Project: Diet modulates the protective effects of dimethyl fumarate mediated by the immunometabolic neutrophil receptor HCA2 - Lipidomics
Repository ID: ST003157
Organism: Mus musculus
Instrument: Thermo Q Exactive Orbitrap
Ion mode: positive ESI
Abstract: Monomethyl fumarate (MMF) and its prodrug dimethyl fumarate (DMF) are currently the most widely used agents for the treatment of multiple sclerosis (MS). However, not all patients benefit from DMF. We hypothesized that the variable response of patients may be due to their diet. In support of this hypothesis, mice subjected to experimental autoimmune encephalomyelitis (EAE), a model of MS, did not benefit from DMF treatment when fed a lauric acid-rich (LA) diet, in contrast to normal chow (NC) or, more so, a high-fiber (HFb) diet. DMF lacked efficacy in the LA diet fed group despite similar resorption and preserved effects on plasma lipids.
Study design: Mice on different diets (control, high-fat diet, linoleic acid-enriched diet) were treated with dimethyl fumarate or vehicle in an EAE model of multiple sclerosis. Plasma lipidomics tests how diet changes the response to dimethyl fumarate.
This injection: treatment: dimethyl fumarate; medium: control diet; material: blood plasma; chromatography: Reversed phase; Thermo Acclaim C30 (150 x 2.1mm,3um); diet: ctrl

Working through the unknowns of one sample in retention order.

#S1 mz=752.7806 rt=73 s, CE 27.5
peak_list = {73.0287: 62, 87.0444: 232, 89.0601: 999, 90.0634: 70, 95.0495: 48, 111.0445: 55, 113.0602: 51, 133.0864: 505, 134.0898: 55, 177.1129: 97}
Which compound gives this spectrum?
Fragments with one fitting formula: 89.0601 C4H9O2+, 87.0444 C4H7O2+, 73.0287 C3H5O2+. Commonly read as 89.0601 (polyethylene glycol unit), though other structures fit. The spectrum may be mixed.

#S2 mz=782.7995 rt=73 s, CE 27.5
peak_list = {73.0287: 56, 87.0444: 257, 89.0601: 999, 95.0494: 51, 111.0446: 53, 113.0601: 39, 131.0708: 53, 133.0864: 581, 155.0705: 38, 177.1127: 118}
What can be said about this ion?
Fragments with one fitting formula: 89.0601 C4H9O2+, 87.0444 C4H7O2+, 73.0287 C3H5O2+. Commonly read as 89.0601 (polyethylene glycol unit), though other structures fit.

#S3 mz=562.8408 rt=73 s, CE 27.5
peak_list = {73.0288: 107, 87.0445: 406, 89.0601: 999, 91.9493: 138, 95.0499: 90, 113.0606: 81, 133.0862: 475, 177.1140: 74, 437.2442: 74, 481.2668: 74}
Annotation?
Fragments with one fitting formula: 89.0601 C4H9O2+, 87.0445 C4H7O2+, 73.0288 C3H5O2+. Commonly read as 89.0601 (polyethylene glycol unit), though other structures fit.

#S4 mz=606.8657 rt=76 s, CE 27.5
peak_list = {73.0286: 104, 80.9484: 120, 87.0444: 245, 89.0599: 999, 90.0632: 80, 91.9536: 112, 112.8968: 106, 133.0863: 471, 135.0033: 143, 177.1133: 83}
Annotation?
Fragments with one fitting formula: 89.0599 C4H9O2+, 87.0444 C4H7O2+, 73.0286 C3H5O2+. Commonly read as 89.0599 (polyethylene glycol unit), though other structures fit.

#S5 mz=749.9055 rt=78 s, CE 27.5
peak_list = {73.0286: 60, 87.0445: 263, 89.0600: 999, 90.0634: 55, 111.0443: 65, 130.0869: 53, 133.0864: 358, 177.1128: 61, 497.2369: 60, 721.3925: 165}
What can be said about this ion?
Fragments with one fitting formula: 89.0600 C4H9O2+, 87.0445 C4H7O2+, 73.0286 C3H5O2+. Commonly read as 89.0600 (polyethylene glycol unit), though other structures fit. The spectrum may be mixed.

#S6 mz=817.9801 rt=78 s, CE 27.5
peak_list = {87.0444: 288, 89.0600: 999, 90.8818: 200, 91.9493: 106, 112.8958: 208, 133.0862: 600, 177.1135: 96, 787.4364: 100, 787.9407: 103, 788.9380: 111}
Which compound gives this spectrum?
Fragments with one fitting formula: 89.0600 C4H9O2+, 87.0444 C4H7O2+. Commonly read as 89.0600 (polyethylene glycol unit), though other structures fit. The spectrum may be mixed.

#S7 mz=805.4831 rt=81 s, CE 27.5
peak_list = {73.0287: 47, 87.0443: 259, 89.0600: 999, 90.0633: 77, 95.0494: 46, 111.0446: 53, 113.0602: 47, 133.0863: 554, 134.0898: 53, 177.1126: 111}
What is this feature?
Fragments with one fitting formula: 89.0600 C4H9O2+, 87.0443 C4H7O2+. Commonly read as 89.0600 (polyethylene glycol unit), though other structures fit.

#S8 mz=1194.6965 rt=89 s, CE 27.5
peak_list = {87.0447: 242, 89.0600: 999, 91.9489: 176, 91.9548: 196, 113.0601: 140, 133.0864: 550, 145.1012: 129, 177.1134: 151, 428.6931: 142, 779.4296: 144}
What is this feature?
Fragments with one fitting formula: 89.0600 C4H9O2+, 87.0447 C4H7O2+. Commonly read as 89.0600 (polyethylene glycol unit), though other structures fit.

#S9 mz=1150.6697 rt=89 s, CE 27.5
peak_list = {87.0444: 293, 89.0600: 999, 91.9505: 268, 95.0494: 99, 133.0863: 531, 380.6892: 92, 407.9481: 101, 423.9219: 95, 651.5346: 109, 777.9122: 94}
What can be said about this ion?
Fragments with one fitting formula: 89.0600 C4H9O2+, 87.0444 C4H7O2+. Commonly read as 89.0600 (polyethylene glycol unit), though other structures fit.

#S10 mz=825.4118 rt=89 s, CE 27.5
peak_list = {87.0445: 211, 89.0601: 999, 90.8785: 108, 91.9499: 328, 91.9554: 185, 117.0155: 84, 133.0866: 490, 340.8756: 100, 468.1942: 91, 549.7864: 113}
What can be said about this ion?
Fragments with one fitting formula: 89.0601 C4H9O2+, 87.0445 C4H7O2+. Commonly read as 89.0601 (polyethylene glycol unit), though other structures fit.

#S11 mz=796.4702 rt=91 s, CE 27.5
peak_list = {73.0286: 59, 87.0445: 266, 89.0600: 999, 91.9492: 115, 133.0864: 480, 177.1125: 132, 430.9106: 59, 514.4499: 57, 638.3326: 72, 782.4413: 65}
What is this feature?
Fragments with one fitting formula: 89.0600 C4H9O2+, 87.0445 C4H7O2+, 73.0286 C3H5O2+. Commonly read as 89.0600 (polyethylene glycol unit), though other structures fit.

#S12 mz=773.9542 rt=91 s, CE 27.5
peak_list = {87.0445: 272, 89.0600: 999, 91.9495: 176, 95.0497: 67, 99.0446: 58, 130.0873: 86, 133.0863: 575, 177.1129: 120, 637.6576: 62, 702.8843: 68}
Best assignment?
Fragments with one fitting formula: 89.0600 C4H9O2+, 87.0445 C4H7O2+. Commonly read as 89.0600 (polyethylene glycol unit), though other structures fit.

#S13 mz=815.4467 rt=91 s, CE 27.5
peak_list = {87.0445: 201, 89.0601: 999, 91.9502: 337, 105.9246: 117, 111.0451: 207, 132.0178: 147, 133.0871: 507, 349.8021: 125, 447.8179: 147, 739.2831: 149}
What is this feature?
Fragments with one fitting formula: 89.0601 C4H9O2+, 87.0445 C4H7O2+. Commonly read as 89.0601 (polyethylene glycol unit), though other structures fit.

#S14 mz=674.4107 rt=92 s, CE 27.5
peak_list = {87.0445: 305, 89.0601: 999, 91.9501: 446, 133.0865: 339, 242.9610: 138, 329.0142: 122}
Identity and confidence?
Fragments with one fitting formula: 89.0601 C4H9O2+, 87.0445 C4H7O2+. Commonly read as 89.0601 (polyethylene glycol unit), though other structures fit.

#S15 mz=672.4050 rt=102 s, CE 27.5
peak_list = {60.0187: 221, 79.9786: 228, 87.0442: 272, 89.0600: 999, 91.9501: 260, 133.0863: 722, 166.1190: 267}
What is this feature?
Fragments with one fitting formula: 89.0600 C4H9O2+, 87.0442 C4H7O2+. Commonly read as 89.0600 (polyethylene glycol unit), though other structures fit.

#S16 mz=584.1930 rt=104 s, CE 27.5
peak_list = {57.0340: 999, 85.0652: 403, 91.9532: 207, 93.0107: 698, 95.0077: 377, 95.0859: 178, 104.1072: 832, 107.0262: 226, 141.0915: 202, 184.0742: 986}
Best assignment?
Fragments with one fitting formula: 104.1072 C5H14NO+, 95.0859 C7H11+, 57.0340 C3H5O+. Commonly read as 104.1072 (choline), though other structures fit.

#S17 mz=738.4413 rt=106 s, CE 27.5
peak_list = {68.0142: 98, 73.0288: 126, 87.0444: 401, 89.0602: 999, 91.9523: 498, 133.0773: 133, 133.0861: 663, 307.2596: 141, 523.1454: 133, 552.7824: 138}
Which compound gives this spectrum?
Fragments with one fitting formula: 89.0602 C4H9O2+, 87.0444 C4H7O2+, 73.0288 C3H5O2+, 68.0142 C3H2NO+. Commonly read as 89.0602 (polyethylene glycol unit), though other structures fit.

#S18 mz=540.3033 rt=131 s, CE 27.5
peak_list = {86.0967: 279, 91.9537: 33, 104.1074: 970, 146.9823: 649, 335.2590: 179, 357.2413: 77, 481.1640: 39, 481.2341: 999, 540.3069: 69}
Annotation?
Ion C26H48NNaO7P+, likely [M+Na]+ of C26H48NO7P; structure open. Class: Glycerophospholipids. Confidence 0.96.
Peak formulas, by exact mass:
86.0967: C5H12N+
104.1074: C5H14NO+
146.9823: C2H5NaO4P+
481.2341: C23H39NaO7P+
540.3069: C26H48NNaO7P+ (precursor)

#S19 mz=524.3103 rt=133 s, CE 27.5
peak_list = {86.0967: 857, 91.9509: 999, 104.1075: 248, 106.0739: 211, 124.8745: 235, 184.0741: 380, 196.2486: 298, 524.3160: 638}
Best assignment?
Fragments with one fitting formula: 104.1075 C5H14NO+, 86.0967 C5H12N+. Commonly read as 104.1075 (choline), though other structures fit.

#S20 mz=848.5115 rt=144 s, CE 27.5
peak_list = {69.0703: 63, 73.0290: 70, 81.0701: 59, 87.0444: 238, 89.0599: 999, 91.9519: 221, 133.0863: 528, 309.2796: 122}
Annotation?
Fragments with one fitting formula: 89.0599 C4H9O2+, 87.0444 C4H7O2+, 81.0701 C6H9+, 73.0290 C3H5O2+, 69.0703 C5H9+. Commonly read as 89.0599 (polyethylene glycol unit), though other structures fit. The spectrum may be mixed.

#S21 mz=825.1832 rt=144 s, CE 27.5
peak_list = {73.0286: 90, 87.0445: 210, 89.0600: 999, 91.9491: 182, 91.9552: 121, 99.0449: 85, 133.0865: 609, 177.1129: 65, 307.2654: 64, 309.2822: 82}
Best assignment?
Fragments with one fitting formula: 89.0600 C4H9O2+, 87.0445 C4H7O2+, 73.0286 C3H5O2+. Commonly read as 89.0600 (polyethylene glycol unit), though other structures fit. The spectrum may be mixed.

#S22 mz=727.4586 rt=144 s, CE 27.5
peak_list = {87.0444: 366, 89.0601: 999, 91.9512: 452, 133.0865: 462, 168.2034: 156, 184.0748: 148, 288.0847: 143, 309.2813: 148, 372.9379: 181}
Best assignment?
Ion formula probably C37H68NaO12+. The call may need more than this one scan. Confidence 0.51.
Candidates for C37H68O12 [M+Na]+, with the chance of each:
CCCCCCC(C)(C)c1ccc(OCCOCCOCCOCCOCCOCCOCCOCCOCCOCCOCCO)cc1 5%
CCCCCCCCCc1ccc(OCCOCCOCCOCCOCCOCCOCCOCCOCCOCCOCCO)cc1 5%
something else 90%
Peak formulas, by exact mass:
87.0444: C4H7O2+
89.0601: C4H9O2+
133.0865: C6H13O3+
309.2813: C20H37O2+

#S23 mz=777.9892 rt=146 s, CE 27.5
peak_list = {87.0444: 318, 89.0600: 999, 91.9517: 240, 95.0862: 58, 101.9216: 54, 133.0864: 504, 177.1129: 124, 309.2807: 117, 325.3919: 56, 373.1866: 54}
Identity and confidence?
Fragments with one fitting formula: 95.0862 C7H11+, 89.0600 C4H9O2+, 87.0444 C4H7O2+. Commonly read as 89.0600 (polyethylene glycol unit), though other structures fit.

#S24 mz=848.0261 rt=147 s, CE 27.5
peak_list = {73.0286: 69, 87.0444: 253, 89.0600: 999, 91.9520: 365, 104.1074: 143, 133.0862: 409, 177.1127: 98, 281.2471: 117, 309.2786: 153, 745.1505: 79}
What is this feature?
Fragments with one fitting formula: 104.1074 C5H14NO+, 89.0600 C4H9O2+, 87.0444 C4H7O2+, 73.0286 C3H5O2+. Commonly read as 89.0600 (polyethylene glycol unit), though other structures fit.

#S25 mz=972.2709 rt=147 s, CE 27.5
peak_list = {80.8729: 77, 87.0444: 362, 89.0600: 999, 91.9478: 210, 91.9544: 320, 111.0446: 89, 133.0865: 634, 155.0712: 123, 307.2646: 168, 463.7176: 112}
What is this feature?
Fragments with one fitting formula: 89.0600 C4H9O2+, 87.0444 C4H7O2+. Commonly read as 89.0600 (polyethylene glycol unit), though other structures fit.

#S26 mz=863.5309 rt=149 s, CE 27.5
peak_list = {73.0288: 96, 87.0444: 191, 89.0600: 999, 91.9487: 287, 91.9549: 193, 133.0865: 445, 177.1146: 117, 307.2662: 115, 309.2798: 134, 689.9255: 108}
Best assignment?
Fragments with one fitting formula: 89.0600 C4H9O2+, 87.0444 C4H7O2+, 73.0288 C3H5O2+. Commonly read as 89.0600 (polyethylene glycol unit), though other structures fit.

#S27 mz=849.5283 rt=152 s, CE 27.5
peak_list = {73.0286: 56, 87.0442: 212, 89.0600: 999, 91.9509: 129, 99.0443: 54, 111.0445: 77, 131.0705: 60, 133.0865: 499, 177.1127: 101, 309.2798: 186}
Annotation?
Fragments with one fitting formula: 89.0600 C4H9O2+, 87.0442 C4H7O2+, 73.0286 C3H5O2+. Commonly read as 89.0600 (polyethylene glycol unit), though other structures fit.

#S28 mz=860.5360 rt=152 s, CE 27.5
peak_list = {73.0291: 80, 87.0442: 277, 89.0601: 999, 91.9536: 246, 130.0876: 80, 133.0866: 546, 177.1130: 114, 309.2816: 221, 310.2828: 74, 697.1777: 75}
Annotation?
Fragments with one fitting formula: 130.0876 C6H12NO2+, 89.0601 C4H9O2+, 87.0442 C4H7O2+, 73.0291 C3H5O2+. Commonly read as 89.0601 (polyethylene glycol unit), though other structures fit.

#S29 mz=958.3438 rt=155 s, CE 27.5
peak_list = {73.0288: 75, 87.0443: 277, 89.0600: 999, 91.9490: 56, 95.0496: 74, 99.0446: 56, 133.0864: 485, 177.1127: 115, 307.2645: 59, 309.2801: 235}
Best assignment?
Fragments with one fitting formula: 89.0600 C4H9O2+, 87.0443 C4H7O2+, 73.0288 C3H5O2+. Commonly read as 89.0600 (polyethylene glycol unit), though other structures fit. The spectrum may be mixed.

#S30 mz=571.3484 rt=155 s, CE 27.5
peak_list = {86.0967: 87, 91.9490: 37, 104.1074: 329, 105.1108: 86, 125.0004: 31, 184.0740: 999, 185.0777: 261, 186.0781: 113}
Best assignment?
Ranked ion formulas (unconfirmed): C29H52N2O7P+ (score 0.53, explains 69%); C31H47N4O6+ (score 0.14, explains 68%). Top candidate: [M+H]+ of C29H51N2O7P. Under C29H52N2O7P+: fragments: 184.0740 C5H15NO4P+, 104.1074 C5H14NO+, 86.0967 C5H12N+.

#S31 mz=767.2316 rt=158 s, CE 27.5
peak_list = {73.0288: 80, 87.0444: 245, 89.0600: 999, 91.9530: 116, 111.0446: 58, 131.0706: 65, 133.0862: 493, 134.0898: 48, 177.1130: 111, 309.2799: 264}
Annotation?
Fragments with one fitting formula: 89.0600 C4H9O2+, 87.0444 C4H7O2+, 73.0288 C3H5O2+. Commonly read as 89.0600 (polyethylene glycol unit), though other structures fit. The spectrum may be mixed.

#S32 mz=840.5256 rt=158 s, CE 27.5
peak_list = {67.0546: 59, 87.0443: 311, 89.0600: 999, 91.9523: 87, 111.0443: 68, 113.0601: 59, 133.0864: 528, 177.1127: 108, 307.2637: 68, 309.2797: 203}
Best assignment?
Fragments with one fitting formula: 89.0600 C4H9O2+, 87.0443 C4H7O2+, 67.0546 C5H7+. Commonly read as 89.0600 (polyethylene glycol unit), though other structures fit.

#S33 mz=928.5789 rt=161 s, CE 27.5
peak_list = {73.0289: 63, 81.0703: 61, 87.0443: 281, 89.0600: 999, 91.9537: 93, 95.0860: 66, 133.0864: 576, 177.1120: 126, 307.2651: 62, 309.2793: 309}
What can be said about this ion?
Fragments with one fitting formula: 95.0860 C7H11+, 89.0600 C4H9O2+, 87.0443 C4H7O2+, 81.0703 C6H9+, 73.0289 C3H5O2+. Commonly read as 89.0600 (polyethylene glycol unit), though other structures fit. The spectrum may be mixed.

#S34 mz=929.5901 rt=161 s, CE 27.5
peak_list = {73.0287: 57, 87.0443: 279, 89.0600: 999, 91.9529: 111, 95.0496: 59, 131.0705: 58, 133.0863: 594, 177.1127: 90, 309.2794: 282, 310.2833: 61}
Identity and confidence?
Fragments with one fitting formula: 89.0600 C4H9O2+, 87.0443 C4H7O2+, 73.0287 C3H5O2+. Commonly read as 89.0600 (polyethylene glycol unit), though other structures fit.
